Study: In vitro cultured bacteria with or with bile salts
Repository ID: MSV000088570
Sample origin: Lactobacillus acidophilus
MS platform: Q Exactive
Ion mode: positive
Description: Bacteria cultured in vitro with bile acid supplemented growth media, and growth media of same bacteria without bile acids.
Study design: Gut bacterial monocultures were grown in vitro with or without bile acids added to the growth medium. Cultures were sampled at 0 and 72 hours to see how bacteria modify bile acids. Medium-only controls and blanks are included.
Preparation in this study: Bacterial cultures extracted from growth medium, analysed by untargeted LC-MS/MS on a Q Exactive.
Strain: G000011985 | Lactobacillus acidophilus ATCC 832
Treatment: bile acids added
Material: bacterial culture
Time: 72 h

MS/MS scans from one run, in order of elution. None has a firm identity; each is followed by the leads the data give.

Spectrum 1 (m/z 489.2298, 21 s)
major, over 25%:
70.065 [C4H8N+] 86.096 [C5H12N+] 133.061 [C4H9N2O3+] 203.103 [C8H15N2O4+]
minor, up to 25%:
84.044 [C4H6NO+] 84.081 [C5H10N+] 102.055 [C4H8NO2+] 129.102 [C6H13N2O+] 148.061 [C5H10NO4+] 152.057 [C5H6N5O+] 183.113 [C9H15N2O2+] 199.072 [C8H11N2O4+] 211.108 [C10H15N2O3+] 217.082 [C8H13N2O5+] 217.119 [C9H17N2O4+] 227.066 [C9H11N2O5+] 228.134 [C10H18N3O3+] 229.118 [C10H17N2O4+] 244.093 [C9H14N3O5+] 245.077 [C9H13N2O6+] 261.144 [C11H21N2O5+] 296.099
Annotation: Ion formula probably C19H33N6O9+. Confidence 0.72.

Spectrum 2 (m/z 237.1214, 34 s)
major, over 25%:
120.081 [C8H10N+] 192.102 237.121 [C10H18N2NaO3+ precursor]
minor, up to 25%:
70.065 [C4H8N+] 72.081 [C4H10N+] 84.081 [C5H10N+] 86.096 [C5H12N+] 121.084 129.102 [C6H13N2O+] 136.076 [C8H10NO+] 138.053 [C5H9NNaO2+ loss of C5H9NO] 140.068 [C5H11NNaO2+ loss of C5H7NO] 146.060 [C9H8NO+ loss of CH10NNaO2] 146.097 [C10H12N+ loss of H6NNaO3] 174.055 192.066 221.128
Annotation: Tentatively Valylproline, CC(C)C(N)C(=O)N1CCCC1C(=O)O or a related isomer (C10H18N2O3, [M+Na]+). Class: Carboxylic acids and derivatives. This ion alone may not settle the call. Confidence 0.64.

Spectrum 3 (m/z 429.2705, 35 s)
major, over 25%:
70.065 [C4H8N+] 72.081 [C4H10N+] 116.071 [C5H10NO2+] 215.139 [C10H19N2O3+]
minor, up to 25%:
84.045 [C4H6NO+] 84.081 [C5H10N+] 86.096 [C5H12N+] 110.071 [C5H8N3+] 117.074 129.102 [C6H13N2O+] 132.102 [C6H14NO2+] 152.082 [C7H10N3O+] 157.134 [C8H17N2O+] 203.139 [C9H19N2O3+] 216.143 311.171 [C14H23N4O4+]
Annotation: Ion formula probably C20H37N4O6+. Confidence 0.88.

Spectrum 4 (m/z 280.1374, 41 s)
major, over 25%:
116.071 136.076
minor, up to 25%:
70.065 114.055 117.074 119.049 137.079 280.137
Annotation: Likely formula C14H18N2O4 ([M+H]+, ion C14H19N2O4+). Class: Carboxylic acids and derivatives. What was isolated is the M+1 isotope of that ion. Confidence 0.90.

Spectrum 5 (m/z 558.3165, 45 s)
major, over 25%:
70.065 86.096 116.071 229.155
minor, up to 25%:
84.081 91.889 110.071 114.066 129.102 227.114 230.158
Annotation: Low-mass fragments fit 129.102 C6H13N2O+, 116.071 C5H10NO2+, 114.066 C4H8N3O+, 110.071 C5H8N3+, 86.096 C5H12N+, 84.081 C5H10N+, 70.065 C4H8N+. Commonly read as 110.071 (histidine immonium), 86.096 (leucine or isoleucine immonium), 70.065 (proline immonium), though other structures fit. Formula: undetermined. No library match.

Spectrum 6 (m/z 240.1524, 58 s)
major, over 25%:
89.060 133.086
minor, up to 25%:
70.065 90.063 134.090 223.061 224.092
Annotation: Formula: undetermined. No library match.

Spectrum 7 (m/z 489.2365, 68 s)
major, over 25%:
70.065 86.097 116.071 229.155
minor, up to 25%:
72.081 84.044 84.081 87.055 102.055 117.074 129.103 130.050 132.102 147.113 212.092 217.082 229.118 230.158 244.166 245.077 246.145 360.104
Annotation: Low-mass fragments fit 147.113 C6H15N2O2+, 132.102 C6H14NO2+, 130.050 C5H8NO3+, 129.103 C6H13N2O+, 116.071 C5H10NO2+, 102.055 C4H8NO2+, 87.055 C3H7N2O+, 86.097 C5H12N+, 84.081 C5H10N+, 84.044 C4H6NO+, 72.081 C4H10N+, 70.065 C4H8N+. Commonly read as 86.097 (leucine or isoleucine immonium), 70.065 (proline immonium), though other structures fit. Formula: undetermined. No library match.

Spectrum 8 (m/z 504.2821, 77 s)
major, over 25%:
86.097 [C5H12N+] 116.071 [C5H10NO2+] 133.061 [C4H9N2O3+] 229.155 [C11H21N2O3+] 244.093 [C9H14N3O5+]
minor, up to 25%:
70.029 [C3H4NO+] 70.065 [C4H8N+] 84.044 [C4H6NO+] 87.055 [C3H7N2O+] 88.039 [C3H6NO2+] 102.055 [C4H8NO2+] 117.074 129.066 [C5H9N2O2+] 129.102 [C6H13N2O+] 132.102 [C6H14NO2+] 197.129 [C10H17N2O2+] 198.088 [C8H12N3O3+] 216.098 [C8H14N3O4+] 226.082 [C9H12N3O4+] 230.159 243.134 [C11H19N2O4+] 373.135
Annotation: Ion formula probably C25H38N5O6+. The call may need more than this one scan. Confidence 0.54.

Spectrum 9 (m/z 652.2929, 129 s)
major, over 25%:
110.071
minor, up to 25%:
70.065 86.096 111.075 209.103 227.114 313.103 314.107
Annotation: Low-mass fragments fit 110.071 C5H8N3+, 70.065 C4H8N+. Commonly read as 110.071 (histidine immonium), though other structures fit. Formula: undetermined. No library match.

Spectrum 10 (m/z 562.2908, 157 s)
major, over 25%:
70.065 [C4H8N+] 89.060 [C4H9O2+] 104.053 [C4H10NS+] 229.155 [C11H21N2O3+]
minor, up to 25%:
56.050 [C3H6N+] 69.034 [C4H5O+] 83.049 [C5H7O+] 87.044 [C4H7O2+] 88.047 90.063 99.044 [C5H7O2+] 100.047 111.044 [C6H7O2+] 130.087 [C6H12NO2+] 133.086 [C6H13O3+] 134.089 141.066 [C6H9N2O2+] 155.070 [C8H11O3+] 175.108 [C7H15N2O3+] 185.092 [C8H13N2O3+] 203.103 [C8H15N2O4+] 230.158
Annotation: Likely formula C24H43N5O8S ([M+H]+, ion C24H44N5O8S+). Confidence 0.90.
Structure candidates for C24H43N5O8S [M+H]+, most likely first: CSCCC(NC(=O)C(NC(=O)C(N)C(C)O)C(C)O)C(=O)N1CCCC1C(=O)NC(CC(C)C)C(=O)O (in silico) 0.07; CCC(C)C(NC(=O)C1CCCN1C(=O)C(CCSC)NC(=O)C(NC(=O)C(N)C(C)O)C(C)O)C(=O)O (in silico) 0.05; none of these 0.88

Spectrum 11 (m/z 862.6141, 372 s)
major, over 25%:
89.060 [C4H9O2+] 133.086 [C6H13O3+] 255.232 [C16H31O2+]
minor, up to 25%:
87.044 [C4H7O2+] 95.085 [C7H11+] 256.235 309.279 [C20H37O2+]
Annotation: Likely CCCCCCCCCCCCCC(=O)OCCOCCOCCOCCOCCOCCOCCOCCOCCOCCOCCOCCOCCOCCO or a close isomer (C42H84O16, [M+NH4]+). Confidence 0.73.
Structure candidates for C42H84O16 [M+NH4]+, most likely first: CCCCCCCCCCCCCC(=O)OCCOCCOCCOCCOCCOCCOCCOCCOCCOCCOCCOCCOCCOCCO 0.73; none of these 0.27

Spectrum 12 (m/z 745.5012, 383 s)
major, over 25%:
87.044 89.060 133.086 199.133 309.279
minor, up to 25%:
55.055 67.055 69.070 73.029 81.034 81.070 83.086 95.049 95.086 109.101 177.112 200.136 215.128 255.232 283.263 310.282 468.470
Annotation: Ranked ion formulas (unconfirmed): C40H74O10P+ (score 0.66, explains 96%); C42H69N2O9+ (score 0.09, explains 96%). The first would be C40H73O10P as [M+H]+. Under C40H74O10P+: main product ions: 309.279 C20H37O2+, 283.263 C18H35O2+, 255.232 C16H31O2+, 215.128 C11H19O4+, 199.133 C11H19O3+, 109.101 C8H13+, 95.086 C7H11+, 95.049 C6H7O+, 87.044 C4H7O2+, 83.086 C6H11+, 81.070 C6H9+, 81.034 C5H5O+, 73.029 C3H5O2+, 69.070 C5H9+, 67.055 C5H7+, 55.055 C4H7+. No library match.

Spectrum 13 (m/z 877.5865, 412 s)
major, over 25%:
87.044 [C4H7O2+] 89.060 [C4H9O2+] 133.086 [C6H13O3+] 309.279 [C20H37O2+] 310.282
minor, up to 25%:
55.055 [C4H7+] 81.070 [C6H9+] 83.086 [C6H11+] 90.063 95.049 [C6H7O+] 95.086 [C7H11+] 109.101 [C8H13+] 225.878 227.200 [C14H27O2+] 281.247 [C18H33O2+] 283.263 [C18H35O2+] 311.286 312.289 373.972 394.850 514.391 651.989
Annotation: Likely formula C44H86O15 ([M+Na]+, ion C44H86NaO15+). This ion alone may not settle the call. Confidence 0.86.

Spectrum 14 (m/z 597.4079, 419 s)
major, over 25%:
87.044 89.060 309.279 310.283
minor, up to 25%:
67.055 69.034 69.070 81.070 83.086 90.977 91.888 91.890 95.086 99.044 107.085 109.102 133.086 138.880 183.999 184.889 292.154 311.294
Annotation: Low-mass fragments fit 133.086 C6H13O3+, 109.102 C8H13+, 107.085 C8H11+, 99.044 C5H7O2+, 95.086 C7H11+, 89.060 C4H9O2+, 87.044 C4H7O2+, 83.086 C6H11+, 81.070 C6H9+, 69.070 C5H9+, 69.034 C4H5O+, 67.055 C5H7+. Commonly read as 133.086 (polyethylene glycol unit), 89.060 (polyethylene glycol unit), though other structures fit. Formula: undetermined. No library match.
